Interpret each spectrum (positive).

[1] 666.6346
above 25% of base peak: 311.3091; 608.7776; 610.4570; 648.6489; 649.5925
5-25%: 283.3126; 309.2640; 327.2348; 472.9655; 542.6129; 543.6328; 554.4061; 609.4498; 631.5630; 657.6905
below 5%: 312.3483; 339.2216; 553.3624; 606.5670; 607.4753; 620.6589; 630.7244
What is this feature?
Tentative composition C42H84NO4+. Much of the strong signal is not assigned to this ion. It comes off at 3889 s.

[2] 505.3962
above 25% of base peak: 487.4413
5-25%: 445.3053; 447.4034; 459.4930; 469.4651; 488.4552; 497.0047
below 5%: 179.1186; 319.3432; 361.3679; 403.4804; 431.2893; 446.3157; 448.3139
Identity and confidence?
Tentative composition C30H53N2O4+. A better scan would help confirm this. It comes off at 3893 s.

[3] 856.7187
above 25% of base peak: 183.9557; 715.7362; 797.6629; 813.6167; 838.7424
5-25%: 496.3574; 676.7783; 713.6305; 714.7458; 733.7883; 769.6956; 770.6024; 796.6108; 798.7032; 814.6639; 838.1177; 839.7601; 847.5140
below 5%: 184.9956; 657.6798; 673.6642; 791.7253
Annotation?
Tentative composition C50H98NO9+. A better scan would help confirm this. Much of the strong signal is not assigned to this ion. It comes off at 3872 s.

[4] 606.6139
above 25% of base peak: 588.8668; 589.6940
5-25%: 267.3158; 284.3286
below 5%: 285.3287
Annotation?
Composition C40H80NO2+; not identified further. A better scan would help confirm this. Much of the strong signal is not assigned to this ion. It comes off at 3856 s.

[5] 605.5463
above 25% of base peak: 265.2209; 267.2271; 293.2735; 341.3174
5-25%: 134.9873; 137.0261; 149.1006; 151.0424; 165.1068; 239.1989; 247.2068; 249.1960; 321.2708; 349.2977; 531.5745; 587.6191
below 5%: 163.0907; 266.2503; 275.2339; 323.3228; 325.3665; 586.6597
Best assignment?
Tentative composition C39H73O4+. It comes off at 3818 s.

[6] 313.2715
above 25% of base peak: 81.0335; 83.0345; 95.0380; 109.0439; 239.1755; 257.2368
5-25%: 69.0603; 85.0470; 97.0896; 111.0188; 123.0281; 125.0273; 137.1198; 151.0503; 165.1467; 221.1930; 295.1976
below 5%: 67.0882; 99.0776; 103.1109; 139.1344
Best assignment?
Composition C19H37O3+; not identified further. A better scan would help confirm this. Much of the strong signal is not assigned to this ion. It comes off at 3812 s.

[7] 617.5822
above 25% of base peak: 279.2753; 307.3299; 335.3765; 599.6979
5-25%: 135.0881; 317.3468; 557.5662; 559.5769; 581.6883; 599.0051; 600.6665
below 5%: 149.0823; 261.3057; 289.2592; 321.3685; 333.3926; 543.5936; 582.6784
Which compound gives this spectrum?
Tentative composition C41H77O3+. A better scan would help confirm this. Much of the strong signal is not assigned to this ion. It comes off at 3799 s.

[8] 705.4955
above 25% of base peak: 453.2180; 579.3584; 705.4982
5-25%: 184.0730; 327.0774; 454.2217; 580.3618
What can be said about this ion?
Tentative composition C45H70O4P+. A better scan would help confirm this. (p = 0.71). It comes off at 3885 s.
Structure candidates for C45H69O4P [M+H]+, most likely first: 5% tris(4-nonylphenyl) phosphate, CCCCCCCCCc1ccc(OP(=O)(Oc2ccc(CCCCCCCCC)cc2)Oc2ccc(CCCCCCCCC)cc2)cc1 | 5% tris(2-nonylphenyl) phosphate, CCCCCCCCCc1ccccc1OP(=O)(Oc1ccccc1CCCCCCCCC)Oc1ccccc1CCCCCCCCC | 90% something else
Peak formulas, by exact mass: 705.4982 C45H70O4P+ precursor | 579.3584 C36H52O4P+ loss of C9H18 | 453.2180 C27H34O4P+ | 327.0774 C18H16O4P+

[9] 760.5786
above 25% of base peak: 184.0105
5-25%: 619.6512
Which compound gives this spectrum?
Tentative composition C42H83NO8P+. A better scan would help confirm this. It comes off at 3871 s.

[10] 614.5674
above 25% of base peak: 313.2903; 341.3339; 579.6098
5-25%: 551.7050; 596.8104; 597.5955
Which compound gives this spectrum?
Tentative composition C37H76NO5+. A better scan would help confirm this. Much of the strong signal is not assigned to this ion. It comes off at 3806 s.

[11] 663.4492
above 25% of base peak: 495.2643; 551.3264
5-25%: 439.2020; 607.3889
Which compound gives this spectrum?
[M+H]+ of C42H63O4P; probably Tris(2,4-di-tert-butylphenyl)phosphate, CC(C)(C)c1ccc(OP(=O)(Oc2ccc(C(C)(C)C)cc2C(C)(C)C)Oc2ccc(C(C)(C)C)cc2C(C)(C)C)c(C(C)(C)C)c1 or a near isomer. Likely class: Organic phosphoric acids and derivatives. (p = 0.75). It comes off at 3791 s.
Structure candidates for C42H63O4P [M+H]+, most likely first: 40% Tris(2,4-di-tert-butylphenyl)phosphate, CC(C)(C)c1ccc(OP(=O)(Oc2ccc(C(C)(C)C)cc2C(C)(C)C)Oc2ccc(C(C)(C)C)cc2C(C)(C)C)c(C(C)(C)C)c1 | 4% tris(3,5-ditert-butylphenyl) phosphate, CC(C)(C)c1cc(OP(=O)(Oc2cc(C(C)(C)C)cc(C(C)(C)C)c2)Oc2cc(C(C)(C)C)cc(C(C)(C)C)c2)cc(C(C)(C)C)c1 | 56% something else
Peak formulas, by exact mass: 607.3889 C38H56O4P+ loss of C4H8 | 551.3264 C34H48O4P+ loss of C8H16 | 495.2643 C30H40O4P+ loss of C12H24 | 439.2020 C26H32O4P+

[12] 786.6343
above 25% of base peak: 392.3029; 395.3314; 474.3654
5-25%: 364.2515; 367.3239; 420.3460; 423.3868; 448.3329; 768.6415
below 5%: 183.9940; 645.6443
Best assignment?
A weak lead: PE O-40:2, C45H88NO7P, [M+H]+. A better scan would help confirm this. (p = 0.55). It comes off at 3903 s.
Peak formulas, by exact mass: 420.3460 C26H46NO3+ | 395.3314 C28H43O+

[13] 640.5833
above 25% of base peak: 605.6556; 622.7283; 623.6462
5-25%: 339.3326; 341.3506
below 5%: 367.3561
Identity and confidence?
Tentative composition C39H78NO5+. Much of the strong signal is not assigned to this ion. It comes off at 3817 s.

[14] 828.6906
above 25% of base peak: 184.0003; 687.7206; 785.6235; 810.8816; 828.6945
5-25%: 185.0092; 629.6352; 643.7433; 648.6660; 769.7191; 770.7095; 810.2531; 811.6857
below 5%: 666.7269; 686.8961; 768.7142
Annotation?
Tentative composition C48H94NO9+. A better scan would help confirm this. (p = 0.70). It comes off at 3766 s.
Peak formulas, by exact mass: 828.6945 C48H94NO9+ precursor | 648.6660 C43H86NO2+ loss of C5H8O7 | 184.0003 C7H4O6+•

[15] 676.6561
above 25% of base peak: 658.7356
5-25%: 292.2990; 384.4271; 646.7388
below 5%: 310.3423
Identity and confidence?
Composition C44H86NO3+; not identified further. A better scan would help confirm this. Much of the strong signal is not assigned to this ion. It comes off at 3878 s.

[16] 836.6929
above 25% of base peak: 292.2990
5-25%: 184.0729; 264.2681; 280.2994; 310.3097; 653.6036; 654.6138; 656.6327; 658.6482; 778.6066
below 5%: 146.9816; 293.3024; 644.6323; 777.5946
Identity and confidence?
A weak lead: HexCer 44:3;O2, C50H93NO8, [M+H]+. (p = 0.64). It comes off at 3765 s.
Peak formulas, by exact mass: 658.6482 C44H84NO2+ loss of C6H10O6 | 656.6327 C44H82NO2+ loss of C6H12O6 | 653.6036 C41H81O5+ loss of C9H13NO3 | 310.3097 C20H40NO+ | 292.2990 C20H38N+ | 280.2994 C19H38N+ | 264.2681 C18H34N+

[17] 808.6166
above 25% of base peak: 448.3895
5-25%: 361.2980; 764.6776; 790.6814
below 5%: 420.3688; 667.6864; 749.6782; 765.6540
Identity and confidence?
Composition C47H87NO7P+; not identified further. Likely class: Glycerophospholipids. A better scan would help confirm this. (p = 0.97). It comes off at 3822 s.
Peak formulas, by exact mass: 448.3895 C25H55NO3P+ | 361.2980 C23H39NO2+•

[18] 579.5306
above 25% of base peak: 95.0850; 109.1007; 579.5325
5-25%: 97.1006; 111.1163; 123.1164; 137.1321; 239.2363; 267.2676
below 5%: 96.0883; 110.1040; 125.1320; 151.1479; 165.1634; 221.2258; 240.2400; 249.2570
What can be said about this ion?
Tentative composition C37H71O4+. It comes off at 3807 s.
Peak formulas, by exact mass: 579.5325 C37H71O4+ precursor | 267.2676 C18H35O+ | 249.2570 C18H33+ | 239.2363 C16H31O+ | 221.2258 C16H29+ | 165.1634 C12H21+ | 151.1479 C11H19+ | 137.1321 C10H17+ | 125.1320 C9H17+ | 123.1164 C9H15+ | 111.1163 C8H15+ | 109.1007 C8H13+ | 97.1006 C7H13+ | 95.0850 C7H11+

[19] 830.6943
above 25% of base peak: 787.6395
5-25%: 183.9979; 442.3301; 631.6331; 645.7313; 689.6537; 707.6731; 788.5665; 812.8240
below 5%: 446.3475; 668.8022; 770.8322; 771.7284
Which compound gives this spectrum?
Ion C48H97NO7P+, likely [M+H]+ of C48H96NO7P; structure open. Likely class: Glycerophospholipids. A better scan would help confirm this. (p = 0.87). It comes off at 3771 s.
Peak formulas, by exact mass: 689.6537 C42H90O4P+ loss of C6H7NO3 | 442.3301 C28H44NO3+

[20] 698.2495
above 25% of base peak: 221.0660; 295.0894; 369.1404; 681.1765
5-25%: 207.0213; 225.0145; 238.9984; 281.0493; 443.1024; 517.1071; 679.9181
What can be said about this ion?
Reads as siloxane background ion. A better scan would help confirm this. (p = 0.93). It comes off at 3842 s.

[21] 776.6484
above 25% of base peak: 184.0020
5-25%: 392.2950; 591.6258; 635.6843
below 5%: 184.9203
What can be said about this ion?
Tentative composition C44H91NO7P+. A better scan would help confirm this. It comes off at 3846 s.

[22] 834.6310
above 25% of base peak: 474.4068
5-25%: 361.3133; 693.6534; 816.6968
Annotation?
Composition C49H89NO7P+; not identified further. Likely class: Glycerophospholipids. A better scan would help confirm this. (p = 0.91). It comes off at 3806 s.
Peak formulas, by exact mass: 693.6534 C48H85O2+ loss of CH4NO5P | 474.4068 C27H57NO3P+

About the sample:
Organism: Homo sapiens
Instrument: LTQ Orbitrap Velos
Run details: time: 0 hours; material: Calu-3 2B4 cells; method: lipidomics, positive mode; treatment: MERS-CoV delta35 mutant infection
Dataset: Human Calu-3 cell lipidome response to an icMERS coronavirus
